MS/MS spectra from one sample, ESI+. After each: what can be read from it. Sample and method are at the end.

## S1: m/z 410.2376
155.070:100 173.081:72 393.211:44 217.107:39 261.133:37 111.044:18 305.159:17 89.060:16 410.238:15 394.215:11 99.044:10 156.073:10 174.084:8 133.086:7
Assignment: C18H36NO9+; most likely C18H32O9 as [M+NH4]+. No structure assigned. (p = 0.89). Retention 3.2 min.
Annotated peaks: 89.060 C4H9O2+; 99.044 C5H7O2+; 111.044 C6H7O2+; 217.107 C10H17O5+; 261.133 C12H21O6+; 305.159 C14H25O7+; 393.211 C18H33O9+ (loss of NH3); 410.238 C18H36NO9+ (precursor)
Ranked candidates for C18H32O9 [M+NH4]+: O=C1CCCCC(=O)OCCOCCOCCOCCOCCOCCO1 (in silico) (12%); not listed (88%)

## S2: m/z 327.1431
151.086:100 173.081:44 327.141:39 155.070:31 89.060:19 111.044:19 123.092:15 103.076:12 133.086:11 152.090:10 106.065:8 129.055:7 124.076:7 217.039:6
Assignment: Tentative composition C14H24NaO7+. Another ion of the same compound would help confirm this. (p = 0.70). Retention 3.2 min.
Annotated peaks: 89.060 C4H9O2+; 103.076 C5H11O2+; 111.044 C6H7O2+; 129.055 C6H9O3+; 327.141 C14H24NaO7+ (precursor)

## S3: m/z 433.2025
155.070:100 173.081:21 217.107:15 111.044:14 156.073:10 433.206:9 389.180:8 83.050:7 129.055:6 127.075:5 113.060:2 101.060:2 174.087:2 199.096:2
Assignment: [M+H]+ of C20H32O10; best candidate, uncertain: 1,4,7,14,17,20-hexaoxacyclohexacosane-8,13,21,26-tetrone, O=C1CCCCC(=O)OCCOCCOC(=O)CCCCC(=O)OCCOCCO1. Likely class: Carboxylic acids and derivatives. (p = 0.67). Retention 3.1 min.
Annotated peaks: 83.050 C5H7O+; 111.044 C6H7O2+; 127.075 C7H11O2+; 129.055 C6H9O3+; 217.107 C10H17O5+; 389.180 C18H29O9+ (loss of C2H4O); 433.206 C20H33O10+ (precursor)
Ranked candidates for C20H32O10 [M+H]+: 1,4,7,14,17,20-hexaoxacyclohexacosane-8,13,21,26-tetrone, O=C1CCCCC(=O)OCCOCCOC(=O)CCCCC(=O)OCCOCCO1 (67%); not listed (33%)

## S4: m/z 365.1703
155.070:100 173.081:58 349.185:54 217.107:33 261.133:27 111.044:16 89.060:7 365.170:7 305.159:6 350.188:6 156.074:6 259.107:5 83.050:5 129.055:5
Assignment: C18H25N2O6+; most likely C18H24N2O6 as [M+H]+. No structure assigned. A better scan would help confirm this. (p = 0.83). Retention 3.1 min.
Annotated peaks: 83.050 C5H7O+; 89.060 C4H9O2+; 111.044 C6H7O2+; 129.055 C6H9O3+; 217.107 C10H17O5+; 259.107 C14H15N2O3+; 261.133 C12H21O6+; 365.170 C18H25N2O6+ (precursor)

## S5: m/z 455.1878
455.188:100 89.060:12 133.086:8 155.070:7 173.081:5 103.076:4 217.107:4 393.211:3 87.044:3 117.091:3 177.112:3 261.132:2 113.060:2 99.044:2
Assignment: Tentative composition C20H32NaO10+. (p = 0.53). Retention 3.2 min.
Annotated peaks: 87.044 C4H7O2+; 89.060 C4H9O2+; 99.044 C5H7O2+; 103.076 C5H11O2+; 113.060 C6H9O2+; 117.091 C6H13O2+; 177.112 C8H17O4+; 455.188 C20H32NaO10+ (precursor)
Ranked candidates for C20H32O10 [M+Na]+: 1,4,7,14,17,20-hexaoxacyclohexacosane-8,13,21,26-tetrone, O=C1CCCCC(=O)OCCOCCOC(=O)CCCCC(=O)OCCOCCO1 (14%); not listed (86%)

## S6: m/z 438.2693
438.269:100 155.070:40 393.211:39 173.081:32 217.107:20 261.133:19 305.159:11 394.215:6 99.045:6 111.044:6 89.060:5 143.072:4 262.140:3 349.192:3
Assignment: Mass differences fit C2H7N to 393.211. Low-mass fragments fit 99.045 C5H7O2+, 89.060 C4H9O2+. Candidate ion formulas, none certain: C20H40NO9+ (score 0.47, explains 90%); C24H40NO4S+ (score 0.08, explains 91%). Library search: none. Retention 3.2 min.

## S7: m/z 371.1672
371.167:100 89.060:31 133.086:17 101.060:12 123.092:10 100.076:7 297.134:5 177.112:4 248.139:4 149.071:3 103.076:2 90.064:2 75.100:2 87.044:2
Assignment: C16H28NaO8+; most likely C16H28O8 as [M+Na]+. No structure assigned. Another ion of the same compound would help confirm this. (p = 0.84). Retention 3.2 min.
Annotated peaks: 87.044 C4H7O2+; 89.060 C4H9O2+; 101.060 C5H9O2+; 103.076 C5H11O2+; 177.112 C8H17O4+; 297.134 C15H21O6+ (loss of CH7NaO2); 371.167 C16H28NaO8+ (precursor)

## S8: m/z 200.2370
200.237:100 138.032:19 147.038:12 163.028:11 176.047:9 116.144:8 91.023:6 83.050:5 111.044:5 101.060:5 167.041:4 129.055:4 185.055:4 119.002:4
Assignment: Tentative composition C13H30N+. A better scan would help confirm this. Retention 3.1 min.

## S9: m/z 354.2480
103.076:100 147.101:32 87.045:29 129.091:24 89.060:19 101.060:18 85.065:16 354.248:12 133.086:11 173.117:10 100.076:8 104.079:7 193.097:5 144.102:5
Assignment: C16H36NO7+; most likely C16H32O7 as [M+NH4]+. No structure assigned. Likely class: Organooxygen compounds. A better scan would help confirm this. (p = 0.81). Retention 3.2 min.
Annotated peaks: 85.065 C5H9O+; 87.045 C4H7O2+; 89.060 C4H9O2+; 101.060 C5H9O2+; 103.076 C5H11O2+; 129.091 C7H13O2+; 147.101 C7H15O3+; 173.117 C9H17O3+; 354.248 C16H36NO7+ (precursor)

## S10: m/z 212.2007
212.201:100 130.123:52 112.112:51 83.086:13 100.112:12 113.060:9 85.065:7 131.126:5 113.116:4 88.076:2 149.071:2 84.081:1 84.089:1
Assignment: C13H26NO+; most likely C13H25NO as [M+H]+. No structure assigned. (p = 0.73). Retention 3.1 min.
Annotated peaks: 83.086 C6H11+; 85.065 C5H9O+; 88.076 C4H10NO+; 100.112 C6H14N+; 112.112 C7H14N+; 130.123 C7H16NO+ (loss of C6H10); 212.201 C13H26NO+ (precursor)

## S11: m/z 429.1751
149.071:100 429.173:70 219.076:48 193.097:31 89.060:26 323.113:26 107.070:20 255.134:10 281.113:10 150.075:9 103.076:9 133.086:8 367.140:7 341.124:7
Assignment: Low-mass fragments fit 107.070 C4H11O3+, 89.060 C4H9O2+. Commonly read as 89.060 (polyethylene glycol unit), though other structures fit. No confident formula. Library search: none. Retention 3.2 min.

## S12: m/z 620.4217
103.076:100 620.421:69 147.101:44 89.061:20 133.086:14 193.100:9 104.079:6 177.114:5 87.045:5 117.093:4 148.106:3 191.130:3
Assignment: C28H62NO13+; most likely C28H58O13 as [M+NH4]+. No structure assigned. Likely class: Organooxygen compounds. (p = 0.79). Retention 3.2 min.
Annotated peaks: 87.045 C4H7O2+; 89.061 C4H9O2+; 103.076 C5H11O2+; 147.101 C7H15O3+; 193.100 C15H13+; 620.421 C28H62NO13+ (precursor)
Ranked candidates for C28H58O13 [M+NH4]+: COCCOCCOCCOCCOCCOCCOCCOCCOCCOCCOCCOCCOC(C)C (30%); CCCOCCOCCOCCOCCOCCOCCOCCOCCOCCOCCOCCOCCOC (13%); CCOCCOCCOCCOCCOCCOCCOCCOCCOCCOCCOCCOCCOCC (5%); not listed (52%)

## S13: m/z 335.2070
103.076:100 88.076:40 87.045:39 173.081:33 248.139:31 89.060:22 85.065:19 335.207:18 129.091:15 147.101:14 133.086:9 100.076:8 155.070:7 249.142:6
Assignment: C17H27N4O3+; most likely C17H26N4O3 as [M+H]+. No structure assigned. Likely class: Benzene and substituted derivatives. A better scan would help confirm this. (p = 0.85). Retention 3.1 min.
Annotated peaks: 85.065 C5H9O+; 87.045 C4H7O2+; 88.076 C4H10NO+; 100.076 C5H10NO+; 103.076 C5H11O2+; 129.091 C7H13O2+; 147.101 C7H15O3+; 248.139 C13H18N3O2+ (loss of C4H9NO); 335.207 C17H27N4O3+ (precursor)

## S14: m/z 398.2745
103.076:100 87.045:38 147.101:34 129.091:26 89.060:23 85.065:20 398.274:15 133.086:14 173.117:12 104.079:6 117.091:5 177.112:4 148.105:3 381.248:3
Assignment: [M+NH4]+ of C18H36O8; best candidate, uncertain: C=CCOCCOCCOCCOCCOCCOCCOCCOC. Likely class: Organooxygen compounds. (p = 0.69). Retention 3.2 min.
Annotated peaks: 85.065 C5H9O+; 87.045 C4H7O2+; 89.060 C4H9O2+; 103.076 C5H11O2+; 117.091 C6H13O2+; 129.091 C7H13O2+; 147.101 C7H15O3+; 173.117 C9H17O3+; 398.274 C18H40NO8+ (precursor)
Ranked candidates for C18H36O8 [M+NH4]+: C=CCOCCOCCOCCOCCOCCOCCOCCOC (69%); not listed (31%)

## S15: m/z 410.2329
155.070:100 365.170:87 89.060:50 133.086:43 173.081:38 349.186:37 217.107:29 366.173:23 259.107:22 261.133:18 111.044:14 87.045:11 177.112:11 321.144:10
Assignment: Low-mass fragments fit 89.060 C4H9O2+, 87.045 C4H7O2+. Commonly read as 89.060 (polyethylene glycol unit), though other structures fit. No confident formula. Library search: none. Retention 3.1 min.

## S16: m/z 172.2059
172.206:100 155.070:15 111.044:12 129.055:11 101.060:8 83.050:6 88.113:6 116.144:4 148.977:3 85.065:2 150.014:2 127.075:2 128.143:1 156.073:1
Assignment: Tentative composition C11H26N+. The call may need more than this one scan. Retention 3.1 min.

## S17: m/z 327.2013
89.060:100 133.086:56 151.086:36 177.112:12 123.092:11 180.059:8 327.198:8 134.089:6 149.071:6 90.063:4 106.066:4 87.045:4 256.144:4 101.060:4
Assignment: [M+H]+ of C14H30O8, probably heptaethylene glycol, OCCOCCOCCOCCOCCOCCOCCO. Likely class: Organooxygen compounds. (p = 0.84). Retention 3.1 min.
Annotated peaks: 89.060 C4H9O2+ (*CCOCCO); 177.112 C8H17O4+ (*CCOCCOCCOCCO); 327.198 C14H31O8+ (precursor)
Ranked candidates for C14H30O8 [M+H]+: heptaethylene glycol, OCCOCCOCCOCCOCCOCCOCCO (84%); not listed (16%)

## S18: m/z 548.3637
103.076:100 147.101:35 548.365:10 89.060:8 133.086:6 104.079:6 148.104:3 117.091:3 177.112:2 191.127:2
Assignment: [M+NH4]+ of C24H50O12; best candidate, uncertain: COCCOCCOCCOCCOCCOCCOCCOCCOCCOCCOCCOC. Likely class: Organooxygen compounds. (p = 0.56). Retention 3.1 min.
Annotated peaks: 89.060 C4H9O2+; 103.076 C5H11O2+; 147.101 C7H15O3+; 548.365 C24H54NO12+ (precursor)
Ranked candidates for C24H50O12 [M+NH4]+: COCCOCCOCCOCCOCCOCCOCCOCCOCCOCCOCCOC (56%); not listed (44%)

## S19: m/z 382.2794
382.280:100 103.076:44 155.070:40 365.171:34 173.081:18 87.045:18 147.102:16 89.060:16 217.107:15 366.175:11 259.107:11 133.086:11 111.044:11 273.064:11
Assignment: Low-mass fragments fit 89.060 C4H9O2+, 87.045 C4H7O2+. Commonly read as 89.060 (polyethylene glycol unit), though other structures fit. No confident formula. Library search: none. Retention 3.1 min.

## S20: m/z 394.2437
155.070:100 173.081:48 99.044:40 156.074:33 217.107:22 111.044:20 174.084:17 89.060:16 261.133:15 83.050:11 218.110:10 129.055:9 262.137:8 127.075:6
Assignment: Tentative composition C18H36NO8+. A better scan would help confirm this. (p = 0.78). Retention 3.2 min.
Annotated peaks: 83.050 C5H7O+; 89.060 C4H9O2+; 99.044 C5H7O2+; 111.044 C6H7O2+; 127.075 C7H11O2+; 129.055 C6H9O3+; 217.107 C10H17O5+; 261.133 C12H21O6+

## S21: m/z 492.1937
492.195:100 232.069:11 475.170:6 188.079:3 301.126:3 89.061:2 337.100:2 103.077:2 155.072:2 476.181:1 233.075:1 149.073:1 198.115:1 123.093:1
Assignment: Mass differences fit NH3 to 475.170. Low-mass fragments fit 123.093 C7H11N2+, 103.077 C5H11O2+, 89.061 C4H9O2+. Commonly read as 89.061 (polyethylene glycol unit), though other structures fit. Candidate ion formulas, none certain: C27H30N3O4S+ (score 0.30, explains 96%); C21H31N3NaO9+ (score 0.11, explains 96%). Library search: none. Retention 3.2 min.

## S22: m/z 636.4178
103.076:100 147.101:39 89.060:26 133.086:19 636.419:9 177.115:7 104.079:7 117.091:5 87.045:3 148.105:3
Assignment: C28H62NO14+; most likely C28H58O14 as [M+NH4]+. No structure assigned. Likely class: Organooxygen compounds. (p = 0.87). Retention 3.3 min.
Annotated peaks: 89.060 C4H9O2+; 103.076 C5H11O2+; 117.091 C6H13O2+; 147.101 C7H15O3+; 636.419 C28H62NO14+ (precursor)
Ranked candidates for C28H58O14 [M+NH4]+: COCCOCCOCCOCCOCCOCCOCCOCCOCCOCCOCCOCCOCCOC (49%); not listed (51%)

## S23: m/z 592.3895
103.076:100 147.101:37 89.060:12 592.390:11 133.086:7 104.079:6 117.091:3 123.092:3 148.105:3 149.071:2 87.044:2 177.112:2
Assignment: [M+NH4]+ of C26H54O13; best candidate, uncertain: COCCOCCOCCOCCOCCOCCOCCOCCOCCOCCOCCOCCOC. Likely class: Organooxygen compounds. (p = 0.58). Retention 3.2 min.
Annotated peaks: 89.060 C4H9O2+; 103.076 C5H11O2+; 147.101 C7H15O3+; 592.390 C26H58NO13+ (precursor)
Ranked candidates for C26H54O13 [M+NH4]+: COCCOCCOCCOCCOCCOCCOCCOCCOCCOCCOCCOCCOC (58%); not listed (42%)

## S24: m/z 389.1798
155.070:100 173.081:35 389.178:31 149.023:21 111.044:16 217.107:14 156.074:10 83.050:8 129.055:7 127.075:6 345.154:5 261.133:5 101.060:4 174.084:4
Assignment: [M+H]+ of C18H28O9; best candidate, uncertain: 1,4,7,14,17-pentaoxacyclotricosane-8,13,18,23-tetrone, O=C1CCCCC(=O)OCCOC(=O)CCCCC(=O)OCCOCCO1. (p = 0.65). Retention 3.2 min.
Annotated peaks: 83.050 C5H7O+; 101.060 C5H9O2+; 111.044 C6H7O2+; 127.075 C7H11O2+; 129.055 C6H9O3+; 149.023 C8H5O3+; 217.107 C10H17O5+; 261.133 C12H21O6+; 345.154 C16H25O8+ (loss of C2H4O); 389.178 C18H29O9+ (precursor)
Ranked candidates for C18H28O9 [M+H]+: 1,4,7,14,17-pentaoxacyclotricosane-8,13,18,23-tetrone, O=C1CCCCC(=O)OCCOC(=O)CCCCC(=O)OCCOCCO1 (65%); not listed (35%)

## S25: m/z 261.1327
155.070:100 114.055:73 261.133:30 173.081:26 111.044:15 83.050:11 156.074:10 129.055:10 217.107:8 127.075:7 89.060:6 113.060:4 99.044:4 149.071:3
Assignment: [M+H]+ of C12H20O6; best candidate, uncertain: 1,4,7,10-tetraoxacyclohexadecane-11,16-dione, O=C1CCCCC(=O)OCCOCCOCCO1. (p = 0.54). Retention 3.1 min.
Annotated peaks: 83.050 C5H7O+; 89.060 C4H9O2+; 111.044 C6H7O2+; 113.060 C6H9O2+; 127.075 C7H11O2+; 129.055 C6H9O3+; 217.107 C10H17O5+ (loss of C2H4O); 261.133 C12H21O6+ (precursor)
Ranked candidates for C12H20O6 [M+H]+: 1,4,7,10-tetraoxacyclohexadecane-11,16-dione, O=C1CCCCC(=O)OCCOCCOCCO1 (54%); not listed (46%)

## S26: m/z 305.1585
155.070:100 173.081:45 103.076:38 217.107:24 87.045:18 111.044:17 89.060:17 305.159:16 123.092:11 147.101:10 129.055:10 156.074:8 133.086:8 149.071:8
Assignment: The ion is C14H25O7+. A better scan would help confirm this. (p = 0.92). Retention 3.1 min.
Annotated peaks: 87.045 C4H7O2+; 89.060 C4H9O2+; 103.076 C5H11O2+; 111.044 C6H7O2+; 129.055 C6H9O3+; 147.101 C7H15O3+; 217.107 C10H17O5+ (loss of C4H8O2); 305.159 C14H25O7+ (precursor)

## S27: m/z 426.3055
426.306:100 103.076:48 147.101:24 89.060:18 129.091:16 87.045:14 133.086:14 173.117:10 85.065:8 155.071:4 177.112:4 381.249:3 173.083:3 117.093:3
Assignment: Low-mass fragments fit 117.093 C6H13O2+, 89.060 C4H9O2+, 87.045 C4H7O2+. Commonly read as 89.060 (polyethylene glycol unit), though other structures fit. Candidate ion formulas, none certain: C20H44NO8+ (score 0.33, explains 92%). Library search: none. Retention 3.2 min.

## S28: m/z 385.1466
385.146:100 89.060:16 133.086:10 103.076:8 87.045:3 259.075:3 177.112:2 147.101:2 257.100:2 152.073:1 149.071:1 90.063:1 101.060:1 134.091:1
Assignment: C16H26NaO9+; most likely C16H26O9 as [M+Na]+. No structure assigned. Another ion of the same compound would help confirm this. (p = 0.72). Retention 3.2 min.
Annotated peaks: 87.045 C4H7O2+; 89.060 C4H9O2+; 101.060 C5H9O2+; 103.076 C5H11O2+; 147.101 C7H15O3+; 177.112 C8H17O4+; 385.146 C16H26NaO9+ (precursor)

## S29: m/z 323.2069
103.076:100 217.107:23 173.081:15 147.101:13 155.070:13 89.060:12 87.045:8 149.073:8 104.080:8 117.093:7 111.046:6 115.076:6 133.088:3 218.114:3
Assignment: C15H31O7+; most likely C15H30O7 as [M+H]+. No structure assigned. (p = 0.88). Retention 3.3 min.
Annotated peaks: 87.045 C4H7O2+; 89.060 C4H9O2+; 103.076 C5H11O2+; 111.046 C6H7O2+; 115.076 C6H11O2+; 117.093 C6H13O2+; 147.101 C7H15O3+

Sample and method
Organism: Homo sapiens
Instrument: Q Exactive
Study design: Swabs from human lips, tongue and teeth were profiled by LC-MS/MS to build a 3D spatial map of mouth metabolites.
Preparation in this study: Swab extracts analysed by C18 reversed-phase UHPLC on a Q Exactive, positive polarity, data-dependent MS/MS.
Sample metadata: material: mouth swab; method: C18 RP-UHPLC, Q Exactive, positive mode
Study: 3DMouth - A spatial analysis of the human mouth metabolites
